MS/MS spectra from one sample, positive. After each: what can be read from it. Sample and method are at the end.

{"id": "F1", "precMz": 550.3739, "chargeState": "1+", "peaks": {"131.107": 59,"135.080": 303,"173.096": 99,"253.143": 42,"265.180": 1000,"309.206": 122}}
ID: Tentatively CCCCOCCOCC(O)COc1ccc(C(C)(C)c2ccc(OCC(O)COCCCC)cc2)cc1 (C31H48O7, [M+NH4]+). Likely class: Benzene and substituted derivatives. Retention 8.4 min.
Ranked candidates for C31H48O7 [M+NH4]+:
  CCCCOCCOCC(O)COc1ccc(C(C)(C)c2ccc(OCC(O)COCCCC)cc2)cc1 (0.65)
  CC(C)COCCOCC(O)COc1ccc(C(C)(C)c2ccc(OCC(O)COCC(C)C)cc2)cc1 (in silico) (0.03)
  something else (0.32)
Peak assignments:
  131.107 C7H15O2+
  135.080 C9H11O+
  173.096 C12H13O+
  253.143 C14H21O4+
  265.180 C16H25O3+
  309.206 C18H29O4+

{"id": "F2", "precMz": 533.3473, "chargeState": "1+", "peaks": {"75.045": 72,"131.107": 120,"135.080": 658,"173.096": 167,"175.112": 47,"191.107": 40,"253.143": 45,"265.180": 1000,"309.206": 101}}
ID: [M+H]+ of C31H48O7, probably CCCCOCCOCC(O)COc1ccc(C(C)(C)c2ccc(OCC(O)COCCCC)cc2)cc1. Likely class: Benzene and substituted derivatives. Retention 8.4 min.
Ranked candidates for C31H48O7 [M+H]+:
  CCCCOCCOCC(O)COc1ccc(C(C)(C)c2ccc(OCC(O)COCCCC)cc2)cc1 (0.74)
  something else (0.26)
Peak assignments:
  75.045 C3H7O2+
  131.107 C7H15O2+
  135.080 C9H11O+
  173.096 C12H13O+
  175.112 C12H15O+
  191.107 C12H15O2+
  253.143 C14H21O4+
  265.180 C16H25O3+ (*C(C)(C)c1ccc(OCC(O)COCCCC)cc1)
  309.206 C18H29O4+ (*C(C)(C)c1ccc(OCC(O)COCCOCCCC)cc1)

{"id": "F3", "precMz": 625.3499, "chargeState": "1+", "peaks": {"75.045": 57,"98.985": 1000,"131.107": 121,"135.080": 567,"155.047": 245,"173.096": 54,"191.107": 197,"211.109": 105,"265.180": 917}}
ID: Best ion formula, uncertain: C33H54O9P+. Retention 8.4 min.
Peak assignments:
  75.045 C3H7O2+
  98.985 H4O4P+
  131.107 C7H15O2+
  135.080 C9H11O+
  155.047 C4H12O4P+
  173.096 C12H13O+
  191.107 C12H15O2+
  211.109 C8H20O4P+
  265.180 C16H25O3+

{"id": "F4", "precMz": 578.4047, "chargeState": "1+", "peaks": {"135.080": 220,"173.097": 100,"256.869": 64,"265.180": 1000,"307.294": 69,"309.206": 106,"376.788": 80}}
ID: C33H56NO7+; most likely C33H52O7 as [M+NH4]+. No structure assigned. Likely class: Benzene and substituted derivatives. Retention 8.4 min.
Peak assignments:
  135.080 C9H11O+
  173.097 C12H13O+
  265.180 C16H25O3+
  309.206 C18H29O4+

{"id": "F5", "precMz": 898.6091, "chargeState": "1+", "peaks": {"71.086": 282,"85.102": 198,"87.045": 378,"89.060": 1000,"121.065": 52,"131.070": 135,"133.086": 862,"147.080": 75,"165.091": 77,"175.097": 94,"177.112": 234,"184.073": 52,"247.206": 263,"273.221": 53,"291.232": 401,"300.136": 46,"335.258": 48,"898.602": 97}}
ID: Tentatively CCCCCCCCCc1ccc(OCCOCCOCCOCCOCCOCCOCCOCCOCCOCCOCCOCCOCCOCCOCCO)cc1 or a related isomer (C45H84O16, [M+NH4]+). Retention 8.4 min.
Ranked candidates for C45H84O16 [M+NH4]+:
  CCCCCCCCCc1ccc(OCCOCCOCCOCCOCCOCCOCCOCCOCCOCCOCCOCCOCCOCCOCCO)cc1 (0.39)
  CCC(C)CCC(CC)c1ccc(OCCOCCOCCOCCOCCOCCOCCOCCOCCOCCOCCOCCOCCOCCOCCO)cc1 (0.04)
  something else (0.57)
Peak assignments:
  71.086 C5H11+
  85.102 C6H13+
  87.045 C4H7O2+
  89.060 C4H9O2+
  121.065 C8H9O+
  131.070 C6H11O3+
  133.086 C6H13O3+
  147.080 C10H11O+
  165.091 C10H13O2+
  175.097 C8H15O4+
  177.112 C8H17O4+
  247.206 C17H27O+
  273.221 C19H29O+
  291.232 C19H31O2+
  335.258 C21H35O3+
  898.602 C45H88NO16+ (precursor)

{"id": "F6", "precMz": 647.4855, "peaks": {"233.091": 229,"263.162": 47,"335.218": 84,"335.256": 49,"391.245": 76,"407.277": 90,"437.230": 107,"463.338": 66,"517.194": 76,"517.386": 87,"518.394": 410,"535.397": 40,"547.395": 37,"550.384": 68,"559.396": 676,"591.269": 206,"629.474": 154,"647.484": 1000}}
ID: Best ion formula, uncertain: C37H68NaO7+. A better scan would help confirm this. Retention 8.4 min.
Peak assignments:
  263.162 C14H24NaO3+
  335.218 C18H32NaO4+
  335.256 C19H36NaO3+
  391.245 C21H36NaO5+
  407.277 C22H40NaO5+
  463.338 C26H48NaO5+
  517.386 C30H54NaO5+
  547.395 C31H56NaO6+
  559.396 C32H56NaO6+
  629.474 C37H66NaO6+
  647.484 C37H68NaO7+ (precursor)

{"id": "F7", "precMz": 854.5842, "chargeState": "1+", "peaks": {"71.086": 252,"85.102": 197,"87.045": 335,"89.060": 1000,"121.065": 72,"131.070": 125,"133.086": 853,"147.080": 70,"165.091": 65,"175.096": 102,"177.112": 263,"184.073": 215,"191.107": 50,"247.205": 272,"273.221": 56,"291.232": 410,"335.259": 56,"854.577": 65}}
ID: Tentatively CCCCCCCCCc1ccc(OCCOCCOCCOCCOCCOCCOCCOCCOCCOCCOCCOCCOCCOCCO)cc1 or a related isomer (C43H80O15, [M+NH4]+). Retention 8.4 min.
Ranked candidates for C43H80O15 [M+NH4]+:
  CCCCCCCCCc1ccc(OCCOCCOCCOCCOCCOCCOCCOCCOCCOCCOCCOCCOCCOCCO)cc1 (0.33)
  CCC(C)CCC(CC)c1ccc(OCCOCCOCCOCCOCCOCCOCCOCCOCCOCCOCCOCCOCCOCCO)cc1 (0.06)
  CCCCCCC(C)(C)c1ccc(OCCOCCOCCOCCOCCOCCOCCOCCOCCOCCOCCOCCOCCOCCO)cc1 (0.04)
  something else (0.57)
Peak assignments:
  71.086 C5H11+
  85.102 C6H13+
  87.045 C4H7O2+
  89.060 C4H9O2+
  121.065 C8H9O+
  131.070 C6H11O3+
  133.086 C6H13O3+
  147.080 C10H11O+
  165.091 C10H13O2+
  175.096 C8H15O4+
  177.112 C8H17O4+
  184.073 C9H12O4+•
  191.107 C12H15O2+
  247.205 C17H27O+
  273.221 C19H29O+
  291.232 C19H31O2+
  335.259 C21H35O3+
  854.577 C43H84NO15+ (precursor)

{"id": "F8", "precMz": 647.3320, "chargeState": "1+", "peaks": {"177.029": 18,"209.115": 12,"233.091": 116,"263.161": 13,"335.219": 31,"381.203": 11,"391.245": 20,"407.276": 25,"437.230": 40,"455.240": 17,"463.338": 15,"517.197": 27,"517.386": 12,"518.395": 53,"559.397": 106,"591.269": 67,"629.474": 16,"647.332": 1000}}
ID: Best ion formula, uncertain: C33H53NaO9P+. This ion alone may not settle the call. Retention 8.4 min.
Peak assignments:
  177.029 C4H11NaO4P+
  209.115 C10H18NaO3+
  233.091 C8H19NaO4P+
  263.161 C14H24NaO3+
  335.219 C18H32NaO4+
  391.245 C21H36NaO5+
  463.338 C26H48NaO5+
  517.197 C25H35NaO8P+
  591.269 C29H45NaO9P+
  647.332 C33H53NaO9P+ (precursor)

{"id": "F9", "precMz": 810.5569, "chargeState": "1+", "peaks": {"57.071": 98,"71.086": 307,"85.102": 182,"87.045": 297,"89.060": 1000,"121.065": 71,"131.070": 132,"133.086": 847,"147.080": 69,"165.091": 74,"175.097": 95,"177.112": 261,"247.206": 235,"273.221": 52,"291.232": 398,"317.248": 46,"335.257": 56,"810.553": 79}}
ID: Tentatively CCCCCCCCCc1ccc(OCCOCCOCCOCCOCCOCCOCCOCCOCCOCCOCCOCCOCCO)cc1 or a related isomer (C41H76O14, [M+NH4]+). Retention 8.4 min.
Ranked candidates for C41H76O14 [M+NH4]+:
  CCCCCCCCCc1ccc(OCCOCCOCCOCCOCCOCCOCCOCCOCCOCCOCCOCCOCCO)cc1 (0.23)
  CCCCCCC(C)(C)c1ccc(OCCOCCOCCOCCOCCOCCOCCOCCOCCOCCOCCOCCOCCO)cc1 (0.05)
  CCC(C)CCC(CC)c1ccc(OCCOCCOCCOCCOCCOCCOCCOCCOCCOCCOCCOCCOCCO)cc1 (0.05)
  CCCCCC(C)(CC)c1ccc(OCCOCCOCCOCCOCCOCCOCCOCCOCCOCCOCCOCCOCCO)cc1 (0.03)
  something else (0.64)
Peak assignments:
  57.071 C4H9+
  71.086 C5H11+
  85.102 C6H13+
  87.045 C4H7O2+
  89.060 C4H9O2+
  121.065 C8H9O+
  131.070 C6H11O3+
  133.086 C6H13O3+
  147.080 C10H11O+
  165.091 C10H13O2+
  175.097 C8H15O4+
  177.112 C8H17O4+
  247.206 C17H27O+
  273.221 C19H29O+
  291.232 C19H31O2+
  317.248 C21H33O2+
  335.257 C21H35O3+
  810.553 C41H80NO14+ (precursor)

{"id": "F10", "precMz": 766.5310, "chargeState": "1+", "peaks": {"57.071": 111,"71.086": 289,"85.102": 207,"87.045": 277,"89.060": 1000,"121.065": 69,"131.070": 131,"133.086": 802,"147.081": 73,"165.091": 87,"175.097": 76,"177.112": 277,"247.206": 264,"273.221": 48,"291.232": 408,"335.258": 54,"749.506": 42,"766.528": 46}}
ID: Tentatively CCCCCCCCCc1ccc(OCCOCCOCCOCCOCCOCCOCCOCCOCCOCCOCCOCCO)cc1 or a related isomer (C39H72O13, [M+NH4]+). Retention 8.4 min.
Ranked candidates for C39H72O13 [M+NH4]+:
  CCCCCCCCCc1ccc(OCCOCCOCCOCCOCCOCCOCCOCCOCCOCCOCCOCCO)cc1 (0.33)
  CCCCCCC(C)(C)c1ccc(OCCOCCOCCOCCOCCOCCOCCOCCOCCOCCOCCOCCO)cc1 (0.04)
  something else (0.63)
Peak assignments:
  57.071 C4H9+
  71.086 C5H11+
  85.102 C6H13+
  87.045 C4H7O2+
  89.060 C4H9O2+
  121.065 C8H9O+
  131.070 C6H11O3+
  133.086 C6H13O3+
  147.081 C10H11O+
  165.091 C10H13O2+
  175.097 C8H15O4+
  177.112 C8H17O4+
  247.206 C17H27O+
  273.221 C19H29O+
  291.232 C19H31O2+
  335.258 C21H35O3+
  749.506 C39H73O13+
  766.528 C39H76NO13+ (precursor)

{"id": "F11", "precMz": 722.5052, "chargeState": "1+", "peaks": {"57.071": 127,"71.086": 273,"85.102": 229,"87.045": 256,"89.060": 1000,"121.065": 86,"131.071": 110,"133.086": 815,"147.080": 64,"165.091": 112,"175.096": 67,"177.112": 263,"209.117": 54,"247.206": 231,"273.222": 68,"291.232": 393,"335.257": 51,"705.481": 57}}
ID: Tentatively CCCCCCCCCc1ccc(OCCOCCOCCOCCOCCOCCOCCOCCOCCOCCOCCO)cc1 or a related isomer (C37H68O12, [M+NH4]+). Likely class: Phenol ethers. Retention 8.4 min.
Ranked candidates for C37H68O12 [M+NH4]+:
  CCCCCCCCCc1ccc(OCCOCCOCCOCCOCCOCCOCCOCCOCCOCCOCCO)cc1 (0.37)
  CCCCCCC(C)(C)c1ccc(OCCOCCOCCOCCOCCOCCOCCOCCOCCOCCOCCO)cc1 (0.11)
  CCC(C)CCC(CC)c1ccc(OCCOCCOCCOCCOCCOCCOCCOCCOCCOCCOCCO)cc1 (0.06)
  something else (0.46)
Peak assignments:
  57.071 C4H9+
  71.086 C5H11+
  85.102 C6H13+
  87.045 C4H7O2+
  89.060 C4H9O2+
  121.065 C8H9O+
  131.071 C6H11O3+
  133.086 C6H13O3+
  147.080 C10H11O+
  165.091 C10H13O2+
  175.096 C8H15O4+
  177.112 C8H17O4+
  209.117 C12H17O3+
  247.206 C17H27O+
  273.222 C19H29O+
  291.232 C19H31O2+
  335.257 C21H35O3+
  705.481 C37H69O12+

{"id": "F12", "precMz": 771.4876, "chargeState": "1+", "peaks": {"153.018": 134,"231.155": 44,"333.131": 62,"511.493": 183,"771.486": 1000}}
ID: Composition C39H72NaO13+; not identified further. This ion alone may not settle the call. Retention 8.5 min.

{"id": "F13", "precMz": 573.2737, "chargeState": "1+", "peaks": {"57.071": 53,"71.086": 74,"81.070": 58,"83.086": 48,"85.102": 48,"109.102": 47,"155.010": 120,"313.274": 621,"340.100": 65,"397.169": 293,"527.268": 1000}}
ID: Neutral losses: CH2O2 to 527.268. Fragments with one fitting formula: 81.070 C6H9+, 71.086 C5H11+, 57.071 C4H9+. Tentative formulas, best first: C28H47O8P2+ (score 0.18, explains 90%). Retention 8.5 min.

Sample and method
Organism or sample type: Rhus copallinum
Instrument: Orbitrap Fusion
Setting: botanical garden, adult live plants
Material: leaf
Project: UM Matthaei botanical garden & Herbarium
